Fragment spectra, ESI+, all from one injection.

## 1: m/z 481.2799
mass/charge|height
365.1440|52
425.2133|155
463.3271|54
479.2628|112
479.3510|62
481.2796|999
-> Tentative composition C32H37N2O2+. A better scan would help confirm this. RT = 8.2 min

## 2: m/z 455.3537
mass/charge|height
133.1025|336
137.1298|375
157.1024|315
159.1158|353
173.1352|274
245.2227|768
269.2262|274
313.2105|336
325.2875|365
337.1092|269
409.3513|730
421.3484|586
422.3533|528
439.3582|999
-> The ion is C30H47O3+. RT = 7.9 min

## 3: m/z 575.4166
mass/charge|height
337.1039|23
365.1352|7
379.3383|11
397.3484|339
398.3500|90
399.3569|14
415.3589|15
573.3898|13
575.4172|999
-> C29H60NaO9+; most likely C29H60O9 as [M+Na]+. No structure assigned. Class: Organooxygen compounds. This ion alone may not settle the call. RT = 7.6 min

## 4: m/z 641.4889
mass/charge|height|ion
89.0595|130|C4H9O2+
133.0859|190|C6H13O3+
177.1130|50|C8H17O4+
325.2007|999|C18H29O5+
326.2054|192|
327.2103|21|
337.1060|786|
338.1074|137|
355.2171|29|
575.4166|56|C31H59O9+
639.4237|31|
-> C33H69O11+; most likely C33H68O11 as [M+H]+. No structure assigned. A better scan would help confirm this. RT = 7.4 min.
Structure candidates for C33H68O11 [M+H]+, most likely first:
  C13-Alcohol-10-ethoxylate, CCCCCCCCCCCCCOCCOCCOCCOCCOCCOCCOCCOCCOCCOCCO: 22%
  something else: 78%

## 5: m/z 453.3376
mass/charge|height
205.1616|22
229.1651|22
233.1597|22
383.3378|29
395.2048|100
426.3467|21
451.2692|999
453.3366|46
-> Tentative composition C30H45O3+. A better scan would help confirm this. Much of the strong signal is not assigned to this ion. RT = 7.8 min

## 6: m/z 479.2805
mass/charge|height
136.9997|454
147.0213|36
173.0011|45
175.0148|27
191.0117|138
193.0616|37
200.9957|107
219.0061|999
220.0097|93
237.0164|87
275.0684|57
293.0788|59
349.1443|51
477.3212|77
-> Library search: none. Candidate ion formulas, none certain: C23H44O8P+, score 0.15. RT = 7.4 min

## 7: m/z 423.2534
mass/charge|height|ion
134.9842|205|C3H4O4P+
152.9949|229|C3H6O5P+
162.9794|355|C4H4O5P+
180.9900|999|C4H6O6P+
181.9935|45|
199.0008|51|
237.0528|44|C8H14O6P+
-> [M+H]+ of C20H39O7P; best candidate, uncertain: dibutyl 2-dibutoxyphosphorylbutanedioate, CCCCOC(=O)CC(C(=O)OCCCC)P(=O)(OCCCC)OCCCC. Class: Organic phosphonic acids and derivatives. RT = 7.4 min.
Structure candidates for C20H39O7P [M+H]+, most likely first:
  dibutyl 2-dibutoxyphosphorylbutanedioate, CCCCOC(=O)CC(C(=O)OCCCC)P(=O)(OCCCC)OCCCC: 64%
  something else: 36%

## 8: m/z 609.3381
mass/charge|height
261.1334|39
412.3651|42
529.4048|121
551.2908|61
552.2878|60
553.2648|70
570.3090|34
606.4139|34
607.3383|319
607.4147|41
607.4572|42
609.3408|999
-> Likely siloxane background ion. A better scan would help confirm this. RT = 8.8 min

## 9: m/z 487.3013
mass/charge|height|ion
163.0751|41|
263.0486|531|
264.0516|67|
319.1112|737|C17H20O4P+
320.1130|165|
375.1747|999|C21H28O4P+
376.1780|178|
431.2366|160|C25H36O4P+
485.2924|73|
485.3516|307|
-> [M+H]+ of C29H43O4P; best candidate, uncertain: CC(C)(C)c1cc2c(c(C(C)(C)C)c1)OP(=O)(O)Oc1c(cc(C(C)(C)C)cc1C(C)(C)C)C2. RT = 7.8 min.
Structure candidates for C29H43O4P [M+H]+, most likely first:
  CC(C)(C)c1cc2c(c(C(C)(C)C)c1)OP(=O)(O)Oc1c(cc(C(C)(C)C)cc1C(C)(C)C)C2: 57%
  something else: 43%

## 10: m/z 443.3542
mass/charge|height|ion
133.1012|84|C10H13+
145.1016|58|C11H13+
147.1173|59|C11H15+
149.1340|55|C11H17+
163.1109|60|C11H15O+
191.1063|67|C12H15O2+
197.1326|59|C15H17+
343.2970|66|C24H39O+
379.3341|60|C28H43+
407.3348|132|C29H43O+
408.3365|52|
425.3498|79|
441.3164|121|
443.3521|999|C29H47O3+ (precursor)
-> Tentative composition C29H47O3+. RT = 7.8 min

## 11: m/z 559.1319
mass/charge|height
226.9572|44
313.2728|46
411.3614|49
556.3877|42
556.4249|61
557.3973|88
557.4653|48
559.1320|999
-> Likely siloxane background ion. A better scan would help confirm this. RT = 8.5 min

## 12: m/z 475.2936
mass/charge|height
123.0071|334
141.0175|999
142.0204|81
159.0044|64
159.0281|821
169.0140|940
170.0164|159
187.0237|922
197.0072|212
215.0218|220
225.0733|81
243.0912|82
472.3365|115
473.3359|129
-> Tentative composition C28H44O4P+. A better scan would help confirm this. Much of the strong signal is not assigned to this ion. RT = 7.7 min

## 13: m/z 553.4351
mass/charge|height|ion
71.0862|75|C5H11+
85.1006|239|C6H13+
89.0596|712|C4H9O2+
90.0622|52|
99.1164|53|C7H15+
111.1159|49|C8H15+
113.1317|53|C8H17+
127.1482|64|C9H19+
133.0858|999|C6H13O3+
134.0888|65|
177.1125|372|C8H17O4+
221.1378|40|C10H21O5+
371.2295|62|C16H35O9+
551.3602|67|
-> C29H61O9+; most likely C29H60O9 as [M+H]+. No structure assigned. Class: Organooxygen compounds. A better scan would help confirm this. RT = 7.3 min.
Structure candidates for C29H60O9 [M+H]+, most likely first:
  CCCCCCCCCCCCCOCCOCCOCCOCCOCCOCCOCCOCCO: 32%
  CC(C)CCCCCCCCCCOCCOCCOCCOCCOCCOCCOCCOCCO: 4%
  something else: 64%

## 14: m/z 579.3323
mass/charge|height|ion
134.9843|40|C3H4O4P+
152.9940|55|C3H6O5P+
162.9787|104|C4H4O5P+
180.9897|523|C4H6O6P+
216.9897|132|C7H6O6P+
219.0054|90|
235.0005|315|
237.0519|82|C8H14O6P+
244.9847|225|C8H6O7P+
262.9955|999|
263.9996|85|
319.0576|115|
393.1318|47|C16H26O9P+
449.1946|76|C20H34O9P+
-> C28H52O10P+; most likely C28H51O10P as [M+H]+. No structure assigned. A better scan would help confirm this. RT = 8.2 min.
Structure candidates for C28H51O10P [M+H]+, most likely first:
  CCCCOC(=O)CC(C(=O)OCCCC)P(=O)(OCCCC)C(CC(=O)OCCCC)C(=O)OCCCC (in silico): 13%
  something else: 87%

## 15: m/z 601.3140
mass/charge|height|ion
179.0680|130|C8H12NaO3+
259.0346|169|
315.0975|381|
316.1009|52|
443.1824|35|C19H33NaO8P+
471.1777|94|C20H33NaO9P+
499.2450|114|
500.2488|25|
501.2600|41|
527.2405|176|C24H41NaO9P+
528.2418|46|
545.2507|147|C24H43NaO10P+
546.2552|43|
601.3136|999|C28H51NaO10P+ (precursor)
-> C28H51NaO10P+; most likely C28H51O10P as [M+Na]+. No structure assigned. A better scan would help confirm this. RT = 8.2 min

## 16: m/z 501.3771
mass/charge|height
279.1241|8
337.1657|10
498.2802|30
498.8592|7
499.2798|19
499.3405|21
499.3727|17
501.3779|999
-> Tentative composition C28H53O7+. This ion alone may not settle the call. RT = 8.1 min

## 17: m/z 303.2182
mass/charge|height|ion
71.0128|291|C3H3O2+
89.0228|999|C3H5O3+
90.0257|27|
99.0089|31|
117.0181|32|
145.0858|146|C7H13O3+
-> [M+H]+ of C16H30O5; best candidate, uncertain: dibutyl 2-butoxybutanedioate, CCCCOC(=O)CC(OCCCC)C(=O)OCCCC. RT = 7.4 min.
Structure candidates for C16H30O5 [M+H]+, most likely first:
  dibutyl 2-butoxybutanedioate, CCCCOC(=O)CC(OCCCC)C(=O)OCCCC: 59%
  bis(2-methylpropyl) 2-(2-methylpropoxy)butanedioate, CC(C)COC(=O)CC(OCC(C)C)C(=O)OCC(C)C: 9%
  something else: 32%

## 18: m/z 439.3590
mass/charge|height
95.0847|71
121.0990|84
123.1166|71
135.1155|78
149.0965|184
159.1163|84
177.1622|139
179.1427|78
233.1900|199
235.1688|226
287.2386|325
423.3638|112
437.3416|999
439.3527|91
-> Tentative composition C30H47O2+. RT = 8.9 min

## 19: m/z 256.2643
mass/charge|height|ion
86.0596|55|C4H8NO+
88.0762|163|C4H10NO+
102.0895|95|
256.2624|999|C16H34NO+ (precursor)
-> Tentatively Palmitamide, CCCCCCCCCCCCCCCC(N)=O or a related isomer (C16H33NO, [M+H]+). RT = 7.8 min.
Structure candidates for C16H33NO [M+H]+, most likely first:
  Palmitamide, CCCCCCCCCCCCCCCC(N)=O: 37%
  N-(12-methyltridecyl)acetamide, CC(=O)NCCCCCCCCCCCC(C)C: 5%
  N-dodecylbutanamide, CCCCCCCCCCCCNC(=O)CCC: 4%
  N-tetradecylacetamide, CCCCCCCCCCCCCCNC(C)=O: 4%
  N-methylpentadecanamide, CCCCCCCCCCCCCCC(=O)NC: 4%
  something else: 46%

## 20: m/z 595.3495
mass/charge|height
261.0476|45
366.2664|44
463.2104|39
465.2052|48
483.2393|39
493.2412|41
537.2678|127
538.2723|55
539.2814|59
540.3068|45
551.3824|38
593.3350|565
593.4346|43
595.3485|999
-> Tentative composition C30H52NaO10+. RT = 8.8 min

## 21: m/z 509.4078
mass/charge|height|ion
71.0854|105|C5H11+
85.1011|164|C6H13+
87.0434|45|C4H7O2+
89.0596|699|
99.1164|46|C7H15+
113.1326|71|C8H17+
117.0893|36|
133.0859|999|
134.0894|54|
177.1124|282|
283.1773|51|C12H27O7+
318.2079|38|
327.2041|82|C14H31O8+
507.3303|193|
-> Tentative composition C27H57O8+. RT = 7.3 min.
Structure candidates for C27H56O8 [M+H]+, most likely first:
  CCCCCCCCCCCCCOCCOCCOCCOCCOCCOCCOCCO: 21%
  CC(C)CCCCCCCCCCOCCOCCOCCOCCOCCOCCOCCO: 4%
  something else: 75%

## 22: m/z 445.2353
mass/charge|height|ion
159.0184|59|C4H9NaO3P+
177.0288|44|C4H11NaO4P+
179.0683|328|C8H12NaO3+
259.0355|307|C8H13NaO6P+
287.1037|82|C11H21NaO5P+
315.0984|390|C12H21NaO6P+
316.1022|56|
333.1090|196|C12H23NaO7P+
343.1667|106|
371.1610|84|C16H29NaO6P+
389.1721|458|C16H31NaO7P+
390.1755|94|
443.3370|975|
445.2350|999|C20H39NaO7P+ (precursor)
-> Tentative composition C20H39NaO7P+. RT = 7.4 min

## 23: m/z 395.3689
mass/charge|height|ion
81.0697|208|C6H9+
95.0849|288|C7H11+
105.0698|241|C8H9+
117.0685|192|C9H9+
119.0847|185|C9H11+
131.0862|199|C10H11+
133.1019|409|C10H13+
145.1008|999|C11H13+
147.1167|427|C11H15+
157.1010|241|C12H13+
159.1173|815|C12H15+
173.1323|231|C13H17+
199.1481|289|C15H19+
395.3676|624|C29H47+ (precursor)
-> Tentative composition C29H47+. Class: Steroids and steroid derivatives. RT = 7.7 min.
Structure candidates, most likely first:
  Ikshusterol, CCC(CCC(C)C1CCC2C3C(O)C=C4CC(O)CCC4(C)C3CCC12C)C(C)C as [M+H-2H2O]+: 19%
  Stigmast-4-ene-3,6-diol, CCC(CCC(C)C1CCC2C3CC(O)C4=CC(O)CCC4(C)C3CCC12C)C(C)C as [M+H-2H2O]+: 4%
  CCC(CCC(C)C1CCC2C3C=CC4=CC=CCC4(C)C3CCC12C)C(C)C as [M+H]+: 4%
  something else: 73%

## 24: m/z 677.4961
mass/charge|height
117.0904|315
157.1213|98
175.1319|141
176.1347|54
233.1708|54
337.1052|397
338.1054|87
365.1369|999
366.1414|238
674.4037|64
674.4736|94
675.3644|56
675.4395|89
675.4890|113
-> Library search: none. Candidate ion formulas, none certain: C38H70NaO8+, score 0.16. RT = 9.0 min

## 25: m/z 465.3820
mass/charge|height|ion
71.0852|113|C5H11+
85.1012|360|C6H13+
86.1035|59|
89.0594|999|
97.1009|54|C7H13+
99.1177|59|C7H15+
127.1499|56|C9H19+
133.0858|996|
134.0911|78|
177.1123|280|
204.9913|71|
274.1836|59|
283.1767|107|C12H27O7+
463.3096|126|
-> Tentatively CCCCCCCCCCCCCOCCOCCOCCOCCOCCOCCO or a related isomer (C25H52O7, [M+H]+). RT = 7.3 min.
Structure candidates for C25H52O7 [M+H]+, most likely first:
  CCCCCCCCCCCCCOCCOCCOCCOCCOCCOCCO: 42%
  CC(C)CCCCCCCCCCOCCOCCOCCOCCOCCOCCO: 5%
  something else: 53%

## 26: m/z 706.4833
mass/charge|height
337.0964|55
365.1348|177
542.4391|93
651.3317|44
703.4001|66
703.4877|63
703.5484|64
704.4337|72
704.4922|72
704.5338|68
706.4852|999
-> Tentative composition C40H69NO7P+. A better scan would help confirm this. RT = 8.7 min

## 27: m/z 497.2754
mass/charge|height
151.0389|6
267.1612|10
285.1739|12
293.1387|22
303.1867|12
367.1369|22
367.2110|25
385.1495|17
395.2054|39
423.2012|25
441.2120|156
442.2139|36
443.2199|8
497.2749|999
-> The ion is C28H43NaO4P+. This ion alone may not settle the call. RT = 7.7 min

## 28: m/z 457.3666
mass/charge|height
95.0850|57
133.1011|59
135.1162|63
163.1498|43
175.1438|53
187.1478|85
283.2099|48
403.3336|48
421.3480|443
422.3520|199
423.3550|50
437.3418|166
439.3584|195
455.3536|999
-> Tentative composition C30H49O3+. A better scan would help confirm this. RT = 8.0 min

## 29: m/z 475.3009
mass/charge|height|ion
161.1305|62|
227.1285|68|
251.0478|895|
252.0524|216|
307.1107|999|C16H20O4P+
308.1162|141|
309.1206|51|
363.1731|867|C20H28O4P+
364.1750|193|
365.1761|34|
419.2336|66|C24H36O4P+
420.2348|38|
472.3705|162|
473.3588|84|
-> C28H44O4P+; most likely C28H43O4P as [M+H]+. No structure assigned. RT = 8.0 min.
Structure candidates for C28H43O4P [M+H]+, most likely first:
  bis(2,4-ditert-butylphenyl) hydrogen phosphate, CC(C)(C)c1ccc(OP(=O)(O)Oc2ccc(C(C)(C)C)cc2C(C)(C)C)c(C(C)(C)C)c1: 30%
  bis(2,6-ditert-butylphenyl) hydrogen phosphate, CC(C)(C)c1cccc(C(C)(C)C)c1OP(=O)(O)Oc1c(C(C)(C)C)cccc1C(C)(C)C: 7%
  CC(C)(C)CC(C)(C)c1ccc(OP(=O)(O)Oc2ccc(C(C)(C)CC(C)(C)C)cc2)cc1: 4%
  bis(3,5-ditert-butylphenyl) hydrogen phosphate, CC(C)(C)c1cc(OP(=O)(O)Oc2cc(C(C)(C)C)cc(C(C)(C)C)c2)cc(C(C)(C)C)c1: 3%
  something else: 56%

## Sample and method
Species: Homo sapiens
Acquired on: maXis
This injection: treatment: before probiotic supplement; material: rectal swab; method: C18 RP-UHPLC, positive, Bruker maXis Impact; clinical group: pregnant
Project: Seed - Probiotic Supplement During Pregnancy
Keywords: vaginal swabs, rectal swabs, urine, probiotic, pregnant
